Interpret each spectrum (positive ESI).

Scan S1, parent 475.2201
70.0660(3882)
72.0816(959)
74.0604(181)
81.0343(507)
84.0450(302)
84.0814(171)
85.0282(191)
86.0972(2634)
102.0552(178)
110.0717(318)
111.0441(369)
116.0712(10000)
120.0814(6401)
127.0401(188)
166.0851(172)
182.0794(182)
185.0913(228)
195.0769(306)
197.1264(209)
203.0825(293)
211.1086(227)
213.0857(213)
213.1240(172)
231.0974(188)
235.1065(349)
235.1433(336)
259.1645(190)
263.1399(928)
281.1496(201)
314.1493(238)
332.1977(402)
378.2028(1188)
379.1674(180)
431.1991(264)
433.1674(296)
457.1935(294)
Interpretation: Low-mass fragments fit 120.0814 C8H10N+, 116.0712 C5H10NO2+, 86.0972 C5H12N+, 81.0343 C5H5O+, 72.0816 C4H10N+, 70.0660 C4H8N+. Possible markers: 120.0814 (phenylalanine immonium), 86.0972 (leucine or isoleucine immonium), 70.0660 (proline immonium). RT = 8.2 min

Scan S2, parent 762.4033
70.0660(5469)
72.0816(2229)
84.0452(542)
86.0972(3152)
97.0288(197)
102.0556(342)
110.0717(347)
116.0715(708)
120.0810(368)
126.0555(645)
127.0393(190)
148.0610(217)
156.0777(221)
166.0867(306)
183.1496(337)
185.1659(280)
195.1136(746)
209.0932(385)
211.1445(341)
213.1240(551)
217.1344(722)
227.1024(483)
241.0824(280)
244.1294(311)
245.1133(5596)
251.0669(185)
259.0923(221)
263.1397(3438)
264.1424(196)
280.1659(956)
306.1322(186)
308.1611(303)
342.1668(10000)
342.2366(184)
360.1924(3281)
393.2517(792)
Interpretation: Low-mass fragments fit 126.0555 C6H8NO2+, 116.0715 C5H10NO2+, 86.0972 C5H12N+, 84.0452 C4H6NO+, 72.0816 C4H10N+, 70.0660 C4H8N+. Possible markers: 86.0972 (leucine or isoleucine immonium), 70.0660 (proline immonium). RT = 8.2 min

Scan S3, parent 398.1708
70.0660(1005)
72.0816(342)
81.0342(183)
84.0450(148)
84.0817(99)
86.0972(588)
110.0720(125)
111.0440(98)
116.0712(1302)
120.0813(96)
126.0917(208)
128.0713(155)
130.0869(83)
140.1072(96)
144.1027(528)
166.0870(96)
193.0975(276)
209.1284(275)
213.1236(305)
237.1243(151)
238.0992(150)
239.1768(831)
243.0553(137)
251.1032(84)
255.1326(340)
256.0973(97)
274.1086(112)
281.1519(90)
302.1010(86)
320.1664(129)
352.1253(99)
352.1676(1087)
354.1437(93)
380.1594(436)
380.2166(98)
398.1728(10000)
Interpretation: Neutral losses: CH2O2 to 352.1676. Low-mass fragments fit 144.1027 C7H14NO2+, 140.1072 C8H14NO+, 130.0869 C6H12NO2+, 128.0713 C6H10NO2+, 126.0917 C7H12NO+, 120.0813 C8H10N+, 116.0712 C5H10NO2+, 110.0720 C5H8N3+, 86.0972 C5H12N+, 84.0817 C5H10N+, 84.0450 C4H6NO+, 81.0342 C5H5O+, 72.0816 C4H10N+, 70.0660 C4H8N+. Possible markers: 86.0972 (leucine or isoleucine immonium), 70.0660 (proline immonium). RT = 8.2 min

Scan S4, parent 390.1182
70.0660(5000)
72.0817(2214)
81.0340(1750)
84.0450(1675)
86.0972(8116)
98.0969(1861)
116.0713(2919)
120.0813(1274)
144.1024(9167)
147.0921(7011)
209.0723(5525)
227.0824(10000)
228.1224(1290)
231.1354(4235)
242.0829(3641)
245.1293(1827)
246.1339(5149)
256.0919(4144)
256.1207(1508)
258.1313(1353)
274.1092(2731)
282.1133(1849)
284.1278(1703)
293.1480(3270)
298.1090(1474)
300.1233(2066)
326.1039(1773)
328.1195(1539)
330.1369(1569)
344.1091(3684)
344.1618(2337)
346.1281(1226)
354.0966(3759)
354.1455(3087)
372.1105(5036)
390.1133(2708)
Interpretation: Neutral losses: H2O to 372.1105, CH2O2 + H2O to 326.1039. Low-mass fragments fit 147.0921 C9H11N2+, 144.1024 C7H14NO2+, 120.0813 C8H10N+, 116.0713 C5H10NO2+, 98.0969 C6H12N+, 86.0972 C5H12N+, 84.0450 C4H6NO+, 81.0340 C5H5O+, 70.0660 C4H8N+. Possible markers: 86.0972 (leucine or isoleucine immonium), 84.0450 (glutamate or glutamine fragment), 70.0660 (proline immonium). RT = 8.2 min

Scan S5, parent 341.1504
61.0115(115)
70.0659(2095) [C4H8N+]
71.0693(422)
72.0817(140)
81.0341(151)
84.0451(277)
86.0972(1461) [C5H12N+]
87.1005(392)
96.0451(276)
98.9848(227)
109.0291(187)
114.0556(1284) [C5H8NO2+]
116.0711(10000) [C5H10NO2+]
117.0747(3918)
129.0662(132)
131.0497(176)
137.1078(103)
141.0661(140)
150.0918(676) [C9H12NO+]
176.0718(127)
177.1034(124)
178.0865(706) [C10H12NO2+]
194.0823(101)
197.1290(1561)
198.1129(412) [C10H16NO3+]
198.1324(2087)
200.1084(126)
218.1189(145)
226.1278(118)
245.1120(147)
246.1142(286)
296.1779(147)
324.1728(239)
341.1505(2205) [C19H21N2O4+ (precursor)]
Interpretation: Tentative composition C19H21N2O4+. This scan alone may not settle the call. (p = 0.77). RT = 8.2 min

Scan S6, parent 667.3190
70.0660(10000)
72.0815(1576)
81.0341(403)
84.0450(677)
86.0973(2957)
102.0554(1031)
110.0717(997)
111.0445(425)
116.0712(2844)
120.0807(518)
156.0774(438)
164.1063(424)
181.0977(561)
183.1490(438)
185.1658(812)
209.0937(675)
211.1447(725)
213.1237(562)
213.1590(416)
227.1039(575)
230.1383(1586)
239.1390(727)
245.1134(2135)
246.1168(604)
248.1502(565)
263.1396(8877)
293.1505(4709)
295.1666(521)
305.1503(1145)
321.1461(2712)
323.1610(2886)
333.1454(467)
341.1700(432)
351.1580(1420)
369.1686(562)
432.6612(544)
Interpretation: Low-mass fragments fit 116.0712 C5H10NO2+, 110.0717 C5H8N3+, 102.0554 C4H8NO2+, 86.0973 C5H12N+, 84.0450 C4H6NO+, 72.0815 C4H10N+, 70.0660 C4H8N+. Possible markers: 86.0973 (leucine or isoleucine immonium), 70.0660 (proline immonium). RT = 8.2 min

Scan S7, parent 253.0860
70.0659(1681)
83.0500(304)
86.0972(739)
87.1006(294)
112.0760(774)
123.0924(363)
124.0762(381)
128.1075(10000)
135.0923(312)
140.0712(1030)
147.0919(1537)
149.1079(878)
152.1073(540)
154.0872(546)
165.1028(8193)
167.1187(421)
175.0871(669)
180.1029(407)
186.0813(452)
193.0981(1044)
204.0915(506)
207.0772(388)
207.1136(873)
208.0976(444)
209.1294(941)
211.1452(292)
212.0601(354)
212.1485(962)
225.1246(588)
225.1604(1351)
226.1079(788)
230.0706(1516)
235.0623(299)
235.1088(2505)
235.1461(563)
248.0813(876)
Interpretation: Low-mass fragments fit 165.1028 C9H13N2O+, 149.1079 C9H13N2+, 147.0919 C9H11N2+, 128.1075 C7H14NO+, 112.0760 C6H10NO+, 86.0972 C5H12N+, 70.0659 C4H8N+. Possible markers: 70.0659 (proline immonium). RT = 8.2 min

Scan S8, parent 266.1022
70.0660(319)
72.0812(270)
81.0339(225)
84.0451(1145) [C4H6NO+]
86.0968(260)
91.0550(1813) [C7H7+]
102.0558(974) [C4H8NO2+]
112.0759(234)
120.0808(206)
130.0504(4927) [C5H8NO3+]
146.0967(275)
148.0609(2227) [C5H10NO4+]
152.0709(256)
152.1076(267)
154.0869(522) [C8H12NO2+]
159.0921(337)
162.1279(292)
164.1074(331)
177.1028(484)
178.0869(2610) [C10H12NO2+ (C3H4O3 lost)]
178.1231(208)
180.1026(222)
188.1075(1470) [C12H14NO+ (CH2O4 lost)]
203.0822(207)
204.1021(195)
205.1098(182)
206.1182(3257)
207.1165(197)
220.0975(656) [C12H14NO3+ (CH2O2 lost)]
220.1339(1125)
222.1497(2144)
230.1181(557)
248.0952(562)
248.1288(10000)
249.1296(393)
249.1611(186)
Interpretation: The ion is C13H16NO5+. (p = 1.00). RT = 8.2 min

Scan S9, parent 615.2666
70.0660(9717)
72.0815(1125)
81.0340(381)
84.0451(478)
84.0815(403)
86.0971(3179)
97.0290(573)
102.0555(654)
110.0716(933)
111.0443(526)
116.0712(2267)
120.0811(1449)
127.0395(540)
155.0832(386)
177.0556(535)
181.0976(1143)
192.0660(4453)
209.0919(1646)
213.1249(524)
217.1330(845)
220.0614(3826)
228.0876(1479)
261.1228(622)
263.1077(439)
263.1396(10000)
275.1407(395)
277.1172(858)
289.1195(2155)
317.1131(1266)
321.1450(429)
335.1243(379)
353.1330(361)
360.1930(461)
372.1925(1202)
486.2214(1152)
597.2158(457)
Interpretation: Low-mass fragments fit 127.0395 C6H7O3+, 120.0811 C8H10N+, 116.0712 C5H10NO2+, 111.0443 C6H7O2+, 110.0716 C5H8N3+, 102.0555 C4H8NO2+, 97.0290 C5H5O2+, 86.0971 C5H12N+, 72.0815 C4H10N+, 70.0660 C4H8N+. Possible markers: 86.0971 (leucine or isoleucine immonium), 70.0660 (proline immonium). RT = 8.2 min

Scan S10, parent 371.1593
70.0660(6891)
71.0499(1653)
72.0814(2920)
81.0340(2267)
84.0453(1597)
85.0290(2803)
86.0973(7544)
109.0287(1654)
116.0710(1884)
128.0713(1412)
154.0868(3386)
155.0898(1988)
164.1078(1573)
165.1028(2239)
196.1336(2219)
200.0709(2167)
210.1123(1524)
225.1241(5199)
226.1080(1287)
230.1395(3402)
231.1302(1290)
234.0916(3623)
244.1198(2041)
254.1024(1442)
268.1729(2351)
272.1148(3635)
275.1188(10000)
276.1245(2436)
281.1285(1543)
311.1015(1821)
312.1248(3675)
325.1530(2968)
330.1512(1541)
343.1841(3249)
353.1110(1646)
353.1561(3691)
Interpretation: Candidate ion formulas, none certain: C20H23N2O5+ 0.67. The first would be C20H22N2O5 as [M+H]+. Assuming C20H23N2O5+: assigned ions: 312.1248 C18H18NO4+, 275.1188 C18H15N2O+, 244.1198 C11H18NO5+, 234.0916 C16H12NO+, 226.1080 C11H16NO4+, 225.1241 C11H17N2O3+, 200.0709 C12H10NO2+, 196.1336 C11H18NO2+, 165.1028 C9H13N2O+, 164.1078 C10H14NO+, 154.0868 C8H12NO2+, 128.0713 C6H10NO2+, 116.0710 C5H10NO2+, 109.0287 C6H5O2+, 86.0973 C5H12N+, 85.0290 C4H5O2+, 84.0453 C4H6NO+, 81.0340 C5H5O+, 72.0814 C4H10N+, 71.0499 C4H7O+, 70.0660 C4H8N+. RT = 8.2 min

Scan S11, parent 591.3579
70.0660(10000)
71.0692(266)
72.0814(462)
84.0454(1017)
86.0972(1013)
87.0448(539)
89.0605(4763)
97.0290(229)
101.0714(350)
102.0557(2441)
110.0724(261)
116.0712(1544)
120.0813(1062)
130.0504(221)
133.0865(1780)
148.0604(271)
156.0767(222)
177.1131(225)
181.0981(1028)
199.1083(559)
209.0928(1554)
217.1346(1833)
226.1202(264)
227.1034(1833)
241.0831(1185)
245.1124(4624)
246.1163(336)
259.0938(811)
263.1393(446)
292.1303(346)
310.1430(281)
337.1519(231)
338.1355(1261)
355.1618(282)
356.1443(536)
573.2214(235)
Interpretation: Low-mass fragments fit 133.0865 C6H13O3+, 120.0813 C8H10N+, 116.0712 C5H10NO2+, 102.0557 C4H8NO2+, 89.0605 C4H9O2+, 87.0448 C4H7O2+, 86.0972 C5H12N+, 84.0454 C4H6NO+, 70.0660 C4H8N+. Possible markers: 133.0865 (polyethylene glycol unit), 89.0605 (polyethylene glycol unit), 70.0660 (proline immonium). RT = 8.2 min

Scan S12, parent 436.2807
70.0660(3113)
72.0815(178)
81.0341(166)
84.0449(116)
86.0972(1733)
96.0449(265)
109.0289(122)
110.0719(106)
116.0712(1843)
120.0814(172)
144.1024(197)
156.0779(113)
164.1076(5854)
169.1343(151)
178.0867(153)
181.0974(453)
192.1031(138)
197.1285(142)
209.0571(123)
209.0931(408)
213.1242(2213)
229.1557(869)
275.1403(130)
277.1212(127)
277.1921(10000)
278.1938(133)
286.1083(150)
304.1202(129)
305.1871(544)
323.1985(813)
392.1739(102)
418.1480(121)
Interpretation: Candidate ion formulas, none certain: C23H38N3O5+ 0.69. The first would be C23H37N3O5 as [M+H]+. Assuming C23H38N3O5+: assigned ions: 323.1985 C17H27N2O4+, 305.1871 C17H25N2O3+, 277.1921 C16H25N2O2+, 229.1557 C11H21N2O3+, 213.1242 C10H17N2O3+, 209.0931 C10H13N2O3+, 181.0974 C9H13N2O2+, 164.1076 C10H14NO+, 116.0712 C5H10NO2+, 86.0972 C5H12N+, 70.0660 C4H8N+. RT = 8.2 min

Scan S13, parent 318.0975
70.0659(1723) [C4H8N+]
81.0344(813) [C5H5O+]
84.0452(3792) [C4H6NO+]
86.0972(1918)
120.0813(6316) [C8H10N+]
130.0507(629) [C5H8NO3+]
132.0448(1022) [C8H6NO+]
146.0606(4343) [C9H8NO+]
158.1542(1213)
159.0921(662)
166.0868(10000) [C9H12NO2+]
178.0871(677) [C10H12NO2+]
186.0924(2165) [C12H12NO+]
190.0861(1470) [C11H12NO2+]
193.0866(2006) [C11H13O3+]
213.0807(1375)
214.0870(3502) [C13H12NO2+]
228.1021(1498) [C14H14NO2+ (C2H2O4 lost)]
230.0827(1378) [C13H12NO3+ (C3H4O3 lost)]
230.1178(1246) [C14H16NO2+ (C2O4 lost)]
231.0894(964)
231.1134(6773)
232.0974(5195) [C13H14NO3+ (C3H2O3 lost)]
246.1133(1437) [C14H16NO3+ (C2O3 lost)]
255.1130(992)
256.0972(4030) [C15H14NO3+ (CH2O3 lost)]
258.0770(3445) [C14H12NO4+ (C2H4O2 lost)]
272.0894(1392)
272.1175(2417)
272.1781(767)
273.1252(672)
274.1056(5285)
276.0878(1015) [C14H14NO5+ (C2H2O lost)]
277.1220(1426)
300.0880(4566) [C16H14NO5+ (H2O lost)]
300.1269(2904)
Interpretation: C16H16NO6+; most likely C16H15NO6 as [M+H]+. No structure assigned. (p = 0.86). RT = 8.2 min

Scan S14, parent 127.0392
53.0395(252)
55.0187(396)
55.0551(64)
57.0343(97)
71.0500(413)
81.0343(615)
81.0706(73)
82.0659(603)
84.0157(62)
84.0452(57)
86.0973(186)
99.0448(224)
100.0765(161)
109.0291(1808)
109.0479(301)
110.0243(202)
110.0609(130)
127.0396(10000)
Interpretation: Neutral losses: H2O to 109.0291, CO to 99.0448, CH2O2 to 81.0343, C2H2O3 to 53.0395. Low-mass fragments fit 109.0291 C6H5O2+, 99.0448 C5H7O2+, 81.0343 C5H5O+, 71.0500 C4H7O+, 57.0343 C3H5O+. RT = 8.2 min

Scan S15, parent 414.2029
70.0660(6641) [C4H8N+]
72.0815(2114) [C4H10N+]
81.0341(1271) [C5H5O+]
84.0449(1017) [C4H6NO+]
86.0972(6006) [C5H12N+]
96.0450(2450) [C5H6NO+]
102.0554(944) [C4H8NO2+]
110.0714(808) [C5H8N3+]
116.0711(3347) [C5H10NO2+]
120.0813(2639) [C8H10N+]
131.0492(1349) [C9H7O+]
141.1029(748) [C7H13N2O+]
142.0867(8179) [C7H12NO2+]
144.1023(1263) [C7H14NO2+]
150.0911(988) [C9H12NO+]
152.1072(1182) [C9H14NO+]
154.0866(1918) [C8H12NO2+]
158.1181(2119) [C8H16NO2+]
178.0868(817) [C10H12NO2+]
182.0813(1248) [C9H12NO3+]
187.1084(1126) [C8H15N2O3+]
200.1286(1059) [C10H18NO3+]
216.1391(2468) [C14H18NO+]
221.1291(4548) [C12H17N2O2+]
229.1548(1370) [C11H21N2O3+]
237.1239(1077) [C12H17N2O3+]
249.1241(771) [C13H17N2O3+]
255.1696(1292)
267.1702(1029)
311.1765(4365) [C19H23N2O2+]
366.1360(870)
368.1597(803)
378.1356(1316)
396.1487(1327)
396.2020(972)
414.2043(10000) [C22H28N3O5+ (precursor)]
Interpretation: C22H28N3O5+; most likely C22H27N3O5 as [M+H]+. No structure assigned. (p = 0.72). RT = 8.2 min

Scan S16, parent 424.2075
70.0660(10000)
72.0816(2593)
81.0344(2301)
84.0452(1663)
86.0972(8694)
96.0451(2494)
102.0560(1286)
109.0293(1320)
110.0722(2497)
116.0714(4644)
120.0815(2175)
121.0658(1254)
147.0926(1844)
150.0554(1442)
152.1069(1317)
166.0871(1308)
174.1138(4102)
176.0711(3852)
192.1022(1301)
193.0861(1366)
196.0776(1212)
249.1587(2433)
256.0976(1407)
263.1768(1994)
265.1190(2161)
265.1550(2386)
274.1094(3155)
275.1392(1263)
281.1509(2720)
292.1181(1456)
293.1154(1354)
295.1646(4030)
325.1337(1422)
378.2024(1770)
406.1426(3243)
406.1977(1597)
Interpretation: Candidate ion formulas, none certain: C20H30N3O7+ 0.86. The first would be C20H29N3O7 as [M+H]+. Assuming C20H30N3O7+: peaks explained: 406.1977 C20H28N3O6+, 293.1154 C14H17N2O5+, 281.1509 C14H21N2O4+, 274.1094 C15H16NO4+, 265.1550 C14H21N2O3+, 265.1190 C13H17N2O4+, 263.1768 C15H23N2O2+, 193.0861 C11H13O3+, 192.1022 C11H14NO2+, 176.0711 C10H10NO2+, 174.1138 C8H16NO3+, 166.0871 C9H12NO2+, 152.1069 C9H14NO+, 150.0554 C8H8NO2+, 147.0926 C9H11N2+, 121.0658 C8H9O+, 120.0815 C8H10N+, 116.0714 C5H10NO2+, 110.0722 C5H8N3+, 109.0293 C6H5O2+, 102.0560 C4H8NO2+, 96.0451 C5H6NO+, 86.0972 C5H12N+, 84.0452 C4H6NO+, 81.0344 C5H5O+, 72.0816 C4H10N+, 70.0660 C4H8N+. RT = 8.2 min

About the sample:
Source given for the study: cereal vinegar sediment (food)
Mass spectrometer: Q Exactive HF-X
Preparation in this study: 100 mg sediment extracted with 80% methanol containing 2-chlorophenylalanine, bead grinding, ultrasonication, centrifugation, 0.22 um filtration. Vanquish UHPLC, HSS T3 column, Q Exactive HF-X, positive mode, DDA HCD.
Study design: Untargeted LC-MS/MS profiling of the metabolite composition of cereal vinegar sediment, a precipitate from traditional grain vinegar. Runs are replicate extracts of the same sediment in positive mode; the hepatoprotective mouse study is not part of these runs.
Sample: material: cereal vinegar sediment; method: positive mode, HSS T3, Q Exactive HF-X; extract: 80% methanol
Study: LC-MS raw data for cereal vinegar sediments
